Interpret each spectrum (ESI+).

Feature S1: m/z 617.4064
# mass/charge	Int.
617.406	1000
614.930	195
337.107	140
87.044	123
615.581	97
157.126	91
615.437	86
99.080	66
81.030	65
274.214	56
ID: Best ion formula, uncertain: C36H57O8+. This scan alone may not settle the call. Elutes at 509 s.

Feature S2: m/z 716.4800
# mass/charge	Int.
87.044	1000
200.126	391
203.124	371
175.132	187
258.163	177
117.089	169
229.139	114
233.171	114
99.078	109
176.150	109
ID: By mass alone: 87.044 C4H7O2+. Elutes at 515 s.

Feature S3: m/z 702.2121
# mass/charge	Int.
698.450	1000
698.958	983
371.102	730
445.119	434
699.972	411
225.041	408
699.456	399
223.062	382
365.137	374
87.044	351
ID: Likely siloxane background ion. This scan alone may not settle the call. (p = 0.93). Elutes at 515 s.

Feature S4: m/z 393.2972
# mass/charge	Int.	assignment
149.023	1000	C8H5O3+
393.298	760	precursor
167.031	156
133.085	58
115.080	56
82.943	54
168.035	53
391.283	53
337.108	51
184.892	47
ID: Best ion formula, uncertain: C24H41O4+. This scan alone may not settle the call. (p = 0.76). Elutes at 498 s.

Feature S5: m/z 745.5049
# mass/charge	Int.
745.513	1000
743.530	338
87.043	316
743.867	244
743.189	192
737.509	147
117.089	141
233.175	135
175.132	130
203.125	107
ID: By mass alone: 87.043 C4H7O2+. Elutes at 526 s.

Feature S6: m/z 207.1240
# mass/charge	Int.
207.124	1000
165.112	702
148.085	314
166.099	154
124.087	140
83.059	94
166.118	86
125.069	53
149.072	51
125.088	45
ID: Ion formula C10H15N4O+; adduct and structure open. This scan alone may not settle the call. Elutes at 521 s.

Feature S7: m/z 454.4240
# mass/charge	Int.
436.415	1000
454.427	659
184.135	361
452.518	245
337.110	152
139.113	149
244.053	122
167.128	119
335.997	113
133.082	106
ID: Ion formula C28H56NO3+; adduct and structure open. Elutes at 498 s.

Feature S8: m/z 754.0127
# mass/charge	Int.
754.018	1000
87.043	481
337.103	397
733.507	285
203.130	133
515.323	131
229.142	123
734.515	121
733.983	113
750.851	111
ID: By mass alone: 87.043 C4H7O2+. Elutes at 523 s.

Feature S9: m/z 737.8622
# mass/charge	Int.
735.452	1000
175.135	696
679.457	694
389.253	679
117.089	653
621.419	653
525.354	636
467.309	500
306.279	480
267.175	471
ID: No annotation. Elutes at 519 s.

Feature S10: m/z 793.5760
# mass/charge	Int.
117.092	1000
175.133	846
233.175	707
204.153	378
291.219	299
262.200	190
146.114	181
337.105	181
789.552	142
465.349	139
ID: By mass alone: 117.092 C6H13O2+. Elutes at 525 s.

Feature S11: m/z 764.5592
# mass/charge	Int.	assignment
175.135	1000	C12H17N+•
117.091	865	C6H13O2+
233.177	717	C15H23NO+•
204.156	415
337.102	215
291.212	209	C22H27+
745.513	158
763.035	154
762.868	151
428.026	141
ID: Ion C44H79NO7P+, likely [M+H]+ of C44H78NO7P; structure open. (p = 0.74). Elutes at 512 s.

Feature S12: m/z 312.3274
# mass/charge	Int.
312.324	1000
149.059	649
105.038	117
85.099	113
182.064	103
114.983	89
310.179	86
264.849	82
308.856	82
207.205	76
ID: Best ion formula, uncertain: C20H42NO+. This scan alone may not settle the call. Elutes at 497 s.

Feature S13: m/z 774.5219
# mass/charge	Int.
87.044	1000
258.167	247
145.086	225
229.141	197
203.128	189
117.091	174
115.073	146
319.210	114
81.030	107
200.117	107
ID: By mass alone: 145.086 C7H13O3+, 87.044 C4H7O2+. Elutes at 531 s.

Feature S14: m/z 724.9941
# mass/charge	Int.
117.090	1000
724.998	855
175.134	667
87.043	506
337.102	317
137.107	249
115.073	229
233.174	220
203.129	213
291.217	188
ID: By mass alone: 137.107 C8H13N2+, 87.043 C4H7O2+. Elutes at 514 s.

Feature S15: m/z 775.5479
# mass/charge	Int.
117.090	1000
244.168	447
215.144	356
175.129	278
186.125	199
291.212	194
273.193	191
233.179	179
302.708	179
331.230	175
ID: Not annotated. Elutes at 512 s.

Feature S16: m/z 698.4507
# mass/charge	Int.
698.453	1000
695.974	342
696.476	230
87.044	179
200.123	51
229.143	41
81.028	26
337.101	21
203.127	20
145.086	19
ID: By mass alone: 145.086 C7H13O3+, 87.044 C4H7O2+. Elutes at 507 s.

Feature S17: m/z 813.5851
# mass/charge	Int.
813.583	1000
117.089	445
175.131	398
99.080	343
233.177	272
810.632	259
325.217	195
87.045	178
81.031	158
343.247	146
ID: By mass alone: 87.045 C4H7O2+. Elutes at 524 s.

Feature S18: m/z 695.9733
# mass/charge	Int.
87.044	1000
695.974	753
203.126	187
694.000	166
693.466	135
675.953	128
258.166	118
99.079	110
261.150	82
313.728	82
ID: By mass alone: 87.044 C4H7O2+. Elutes at 507 s.

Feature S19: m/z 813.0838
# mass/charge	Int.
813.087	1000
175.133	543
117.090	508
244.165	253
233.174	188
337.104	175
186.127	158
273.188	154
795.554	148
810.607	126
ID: Unknown. Elutes at 526 s.

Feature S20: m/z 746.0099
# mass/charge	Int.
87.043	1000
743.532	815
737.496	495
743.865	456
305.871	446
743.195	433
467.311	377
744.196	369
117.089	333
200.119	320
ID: By mass alone: 87.043 C4H7O2+. Elutes at 527 s.

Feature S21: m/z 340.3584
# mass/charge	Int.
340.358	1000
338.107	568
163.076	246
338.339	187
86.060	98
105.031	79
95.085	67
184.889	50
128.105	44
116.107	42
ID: By mass alone: 95.085 C7H11+, 86.060 C4H8NO+. Elutes at 532 s.

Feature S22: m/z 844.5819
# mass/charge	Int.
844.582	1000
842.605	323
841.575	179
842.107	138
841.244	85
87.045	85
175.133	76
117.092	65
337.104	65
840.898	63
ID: By mass alone: 117.092 C6H13O2+. Elutes at 532 s.

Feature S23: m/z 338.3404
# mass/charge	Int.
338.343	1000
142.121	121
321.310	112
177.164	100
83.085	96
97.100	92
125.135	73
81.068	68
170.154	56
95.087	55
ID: Best ion formula, uncertain: C22H44NO+. Elutes at 501 s.

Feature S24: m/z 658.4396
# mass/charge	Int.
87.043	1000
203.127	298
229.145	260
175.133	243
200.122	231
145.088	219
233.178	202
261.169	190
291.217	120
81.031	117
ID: By mass alone: 87.043 C4H7O2+. Elutes at 498 s.

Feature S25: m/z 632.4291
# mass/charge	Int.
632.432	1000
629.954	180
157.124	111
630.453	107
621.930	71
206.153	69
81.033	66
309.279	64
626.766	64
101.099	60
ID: Best ion formula, uncertain: C33H63NO8P+. This scan alone may not settle the call. Elutes at 502 s.

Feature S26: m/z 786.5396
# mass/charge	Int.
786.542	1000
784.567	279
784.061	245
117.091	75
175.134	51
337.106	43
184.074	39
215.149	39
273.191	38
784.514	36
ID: Best ion formula, uncertain: C46H77NO7P+. This scan alone may not settle the call. Elutes at 511 s.

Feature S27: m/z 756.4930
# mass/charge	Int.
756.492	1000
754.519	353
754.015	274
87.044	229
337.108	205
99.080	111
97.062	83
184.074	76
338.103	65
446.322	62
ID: Best ion formula, uncertain: C40H70NO12+. This scan alone may not settle the call. Elutes at 521 s.

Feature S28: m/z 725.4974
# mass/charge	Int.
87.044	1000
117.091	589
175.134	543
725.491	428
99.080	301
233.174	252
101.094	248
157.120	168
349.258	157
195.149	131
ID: By mass alone: 87.044 C4H7O2+. Elutes at 514 s.

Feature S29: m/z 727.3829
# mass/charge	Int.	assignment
337.106	1000
338.108	243
175.133	206	C9H19O3+
87.043	161	C4H7O2+
117.090	146
108.087	133
115.074	105
195.802	104
166.127	97
233.177	90
ID: Best ion formula, uncertain: C43H52N4NaO5+. (p = 0.66). Elutes at 500 s.

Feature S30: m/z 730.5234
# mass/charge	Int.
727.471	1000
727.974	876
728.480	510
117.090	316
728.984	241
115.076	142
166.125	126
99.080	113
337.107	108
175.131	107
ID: By mass alone: 115.076 C6H11O2+. Elutes at 514 s.

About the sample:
Mass spectrometer: maXis
Study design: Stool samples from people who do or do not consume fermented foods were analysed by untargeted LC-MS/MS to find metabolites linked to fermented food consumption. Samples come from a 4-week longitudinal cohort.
Run type: blank
Project: Danone fermentation study
